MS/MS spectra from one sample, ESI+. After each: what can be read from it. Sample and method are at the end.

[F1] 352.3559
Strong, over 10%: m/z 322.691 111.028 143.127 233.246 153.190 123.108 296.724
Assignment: The ion is C23H46NO+. This scan alone may not settle the call. Much of the strong signal is not assigned to this ion. Elutes at 44.1 min.

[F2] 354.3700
Strong, over 10%: m/z 354.372 [C23H48NO+ precursor] 296.294 [C19H38NO+ loss of C4H10] 103.075
Weak, up to 10%: m/z 284.294 [C18H38NO+ loss of C5H10] 97.101 [C7H13+] 95.085 [C7H11+] 109.101 [C8H13+] 322.311 336.362 [C23H46N+ loss of H2O] 111.117 [C8H15+] 163.133 119.070 310.346 280.299 123.116 304.308 135.116 137.132 136.120
Assignment: Best ion formula, uncertain: C23H48NO+. Estimated probability 0.65. Elutes at 43.9 min.

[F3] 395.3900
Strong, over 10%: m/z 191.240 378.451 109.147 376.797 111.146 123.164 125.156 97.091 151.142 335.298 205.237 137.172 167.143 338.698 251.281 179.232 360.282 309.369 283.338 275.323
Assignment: The ion is C26H51O2+. This scan alone may not settle the call. Much of the strong signal is not assigned to this ion. Elutes at 44.5 min.

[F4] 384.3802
Strong, over 10%: m/z 342.372 [C22H48NO+ loss of C2H2O] 384.383 [C24H50NO2+ precursor] 366.372 [C24H48NO+ loss of H2O] 324.362 [C22H46N+ loss of C2H4O2] 323.330 [C22H43O+ loss of C2H7NO] 103.075 [C5H11O2+]
Weak, up to 10%: m/z 354.372 [C23H48NO+ loss of CH2O] 300.325 [C19H42NO+ loss of C5H8O] 301.329 272.294 97.101 298.310 111.117 338.341 282.316 356.380 310.310 352.321 299.163 163.133 95.085 313.180 109.101 336.361
Assignment: Best ion formula, uncertain: C24H50NO2+. Estimated probability 0.78. Elutes at 44.0 min.

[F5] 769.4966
Strong, over 10%: m/z 339.289 [C21H39O3+] 311.257 [C19H35O3+] 431.216 459.247 [C21H41NaO7P+] 120.966 195.002 [C3H9NaO6P+] 361.270 [C21H38NaO3+] 333.239 [C19H34NaO3+]
Weak, up to 10%: m/z 184.073 441.237 413.207 95.085 121.101 109.101 135.116 265.252 430.205 97.101 237.221 176.992 123.117 460.248 149.132
Assignment: Best ion formula, uncertain: C40H75NaO10P+. Likely class: Glycerophospholipids. Estimated probability 0.69. Elutes at 43.8 min.

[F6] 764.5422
Strong, over 10%: m/z 184.073 [C5H15NO4P+] 623.502 227.200 [C14H27O2+] 283.263 [C18H35O2+] 255.230 [C16H31O2+] 192.002 581.409 117.070 [C9H9+]
Weak, up to 10%: m/z 186.075 339.292 95.085 [C7H11+] 185.078 106.906 440.938 507.539 688.706 335.889 324.114 257.052 298.082 [C13H17NO5P+] 185.904
Assignment: Probably PS 34:0, C40H78NO10P, as [M+H]+. Estimated probability 0.72. Elutes at 43.8 min.

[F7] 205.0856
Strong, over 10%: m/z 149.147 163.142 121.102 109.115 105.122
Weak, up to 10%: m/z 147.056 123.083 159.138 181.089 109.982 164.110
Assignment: Best ion formula, uncertain: C12H13O3+. This scan alone may not settle the call. Much of the strong signal is not assigned to this ion. Elutes at 43.7 min.

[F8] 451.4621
Strong, over 10%: m/z 99.092 [C5H11N2+] 451.459 [C29H59N2O+ precursor] 140.143 [C9H18N+] 123.117 [C9H15+] 155.154 [C9H19N2+]
Weak, up to 10%: m/z 98.096 [C6H12N+] 378.372 [C25H48NO+ loss of C4H11N] 112.075 [C6H10NO+] 169.133 [C9H17N2O+] 183.149 [C10H19N2O+] 312.325 109.101 95.085 97.101 111.117 124.112 395.272 376.393 185.165 137.132 433.452 433.410 151.148 138.128 138.091 125.132
Assignment: Best ion formula, uncertain: C29H59N2O+. Estimated probability 0.61. Elutes at 44.0 min.
Ranked candidates for C29H58N2O [M+H]+: CCCCCCCCCCCCCCCCCCCC(=O)NC1CC(C)(C)NC(C)(C)C1 (in silico): 0.16; none of these: 0.84

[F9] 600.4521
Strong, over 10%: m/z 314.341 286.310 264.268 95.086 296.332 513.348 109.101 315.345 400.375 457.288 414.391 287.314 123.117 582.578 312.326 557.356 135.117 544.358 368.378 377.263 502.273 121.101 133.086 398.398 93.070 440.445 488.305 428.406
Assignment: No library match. No confident formula. By mass alone: 135.117 C10H15+, 133.086 C6H13O3+, 123.117 C9H15+, 121.101 C9H13+, 109.101 C8H13+, 95.086 C7H11+, 93.070 C7H9+. Elutes at 43.8 min.

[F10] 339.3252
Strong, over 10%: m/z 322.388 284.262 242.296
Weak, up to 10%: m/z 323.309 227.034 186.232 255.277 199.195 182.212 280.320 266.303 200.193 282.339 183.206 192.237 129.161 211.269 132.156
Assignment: Best ion formula, uncertain: C22H43O2+. This scan alone may not settle the call. Much of the strong signal is not assigned to this ion. Elutes at 44.1 min.

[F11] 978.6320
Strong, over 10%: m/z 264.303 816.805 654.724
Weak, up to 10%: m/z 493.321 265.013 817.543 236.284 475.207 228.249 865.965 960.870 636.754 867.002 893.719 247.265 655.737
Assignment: The ion is C50H92NO17+. This scan alone may not settle the call. Much of the strong signal is not assigned to this ion. Elutes at 44.5 min.

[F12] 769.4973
Strong, over 10%: m/z 431.216 459.247 339.289 [C21H39O3+] 311.257 [C19H35O3+] 120.966 313.273 [C19H37O3+] 337.273 457.231 433.232
Weak, up to 10%: m/z 195.002 [C3H9NaO6P+] 413.205 441.237 333.239 [C19H34NaO3+] 361.271 359.255 184.073 176.992 351.250 95.085 379.283 121.101 135.116 237.221 123.117
Assignment: Best ion formula, uncertain: C40H75NaO10P+. Likely class: Glycerophospholipids. Estimated probability 0.69. Elutes at 45.0 min.

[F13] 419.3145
Strong, over 10%: m/z 149.023 [C8H5O3+] 123.117 [C9H15+] 109.101 [C8H13+] 95.085 [C7H11+] 97.101 [C7H13+] 137.132 [C10H17+] 111.117 [C8H15+] 117.070 [C9H9+]
Weak, up to 10%: m/z 107.085 [C8H11+] 149.133 [C11H17+] 121.101 [C9H13+] 151.148 [C11H19+] 401.388 135.116 [C10H15+] 387.375 191.179 [C14H23+] 135.081 [C9H11O+] 163.147 [C12H19+] 165.163 [C12H21+] 125.132 [C9H17+] 123.041 125.096 [C8H13O+] 209.154 [C13H21O2+] 111.080 [C7H11O+] 177.162 93.069 [C7H9+] 139.111 139.076
Assignment: Tentatively Diisononyl phthalate, CC(C)CCCCCCOC(=O)c1ccccc1C(=O)OCCCCCCC(C)C or a related isomer (C26H42O4, [M+H]+). Likely class: Benzene and substituted derivatives. This scan alone may not settle the call. Estimated probability 0.58. Elutes at 44.6 min.
Ranked candidates for C26H42O4 [M+H]+: Diisononyl phthalate, CC(C)CCCCCCOC(=O)c1ccccc1C(=O)OCCCCCCC(C)C: 0.58; Octyl decyl phthalate, CCCCCCCCCCOC(=O)c1ccccc1C(=O)OCCCCCCCC: 0.03; Dinonyl phthalate, CCCCCCCCCOC(=O)c1ccccc1C(=O)OCCCCCCCCC: 0.03; none of these: 0.36

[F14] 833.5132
Strong, over 10%: m/z 283.018 [C6H13NaO9P+] 284.022 551.493 285.023
Weak, up to 10%: m/z 550.490 549.485 184.073 355.070 573.475 265.008 746.474 149.044 221.084 591.482 299.061 203.051 95.086 146.982 356.068 748.487 401.216 326.343 565.410 106.908 220.823 153.033 325.866
Assignment: Best ion formula, uncertain: C41H79NaO13P+. Likely class: Glycerophospholipids. Estimated probability 0.54. Elutes at 44.9 min.

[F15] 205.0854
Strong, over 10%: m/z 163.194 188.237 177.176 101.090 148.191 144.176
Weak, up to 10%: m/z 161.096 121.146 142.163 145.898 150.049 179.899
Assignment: Best ion formula, uncertain: C12H13O3+. This scan alone may not settle the call. Much of the strong signal is not assigned to this ion. Elutes at 44.8 min.

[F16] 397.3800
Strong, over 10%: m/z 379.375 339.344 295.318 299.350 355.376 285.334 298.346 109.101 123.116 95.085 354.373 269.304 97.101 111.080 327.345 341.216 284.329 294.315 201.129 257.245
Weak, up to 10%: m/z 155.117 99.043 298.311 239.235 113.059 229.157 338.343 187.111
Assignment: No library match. No confident formula. By mass alone: 123.116 C9H15+, 109.101 C8H13+, 97.101 C7H13+, 95.085 C7H11+. Elutes at 44.1 min.

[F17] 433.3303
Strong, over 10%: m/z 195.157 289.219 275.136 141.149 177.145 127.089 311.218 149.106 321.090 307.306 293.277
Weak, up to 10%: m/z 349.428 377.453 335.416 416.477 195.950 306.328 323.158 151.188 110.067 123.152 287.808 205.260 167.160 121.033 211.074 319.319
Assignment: Best ion formula, uncertain: C27H45O4+. Much of the strong signal is not assigned to this ion. Elutes at 45.0 min.

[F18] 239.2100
Strong, over 10%: m/z 139.123 [C8H15N2+] 138.140 124.091 140.161 167.914 126.165 127.092
Weak, up to 10%: m/z 182.995 161.096 198.012 174.202 105.051
Assignment: The ion is C14H27N2O+. This scan alone may not settle the call. Estimated probability 0.93. Elutes at 43.9 min.

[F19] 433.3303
Strong, over 10%: m/z 149.023 [C8H5O3+] 98.984 123.117 [C9H15+] 109.101 [C8H13+] 137.132 [C10H17+] 97.101 [C7H13+] 95.085 [C7H11+] 139.075 [C8H11O2+] 111.116 [C8H15+] 181.121 [C11H17O2+] 151.148 [C11H19+] 316.348 415.394 153.091 [C9H13O2+] 135.117 [C10H15+] 107.085 [C8H11+] 121.100 [C9H13+] 177.163 [C13H21+] 315.343 118.123 279.230 [C18H31O2+]
Weak, up to 10%: m/z 191.179 [C14H23+] 321.277 [C21H37O2+] 163.111 [C11H15O+] 363.327 [C24H43O2+ loss of C3H2O2] 147.116 [C11H15+] 210.949 149.133 [C11H17+]
Assignment: Best ion formula, uncertain: C27H45O4+. Estimated probability 0.83. Elutes at 43.9 min.

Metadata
Organism or sample type: Homo sapiens
Acquired on: LTQ Orbitrap Velos
Material: primary human airway epithelial cells
Treatment: icMERS-CoV infection
Time: 48 h
Method: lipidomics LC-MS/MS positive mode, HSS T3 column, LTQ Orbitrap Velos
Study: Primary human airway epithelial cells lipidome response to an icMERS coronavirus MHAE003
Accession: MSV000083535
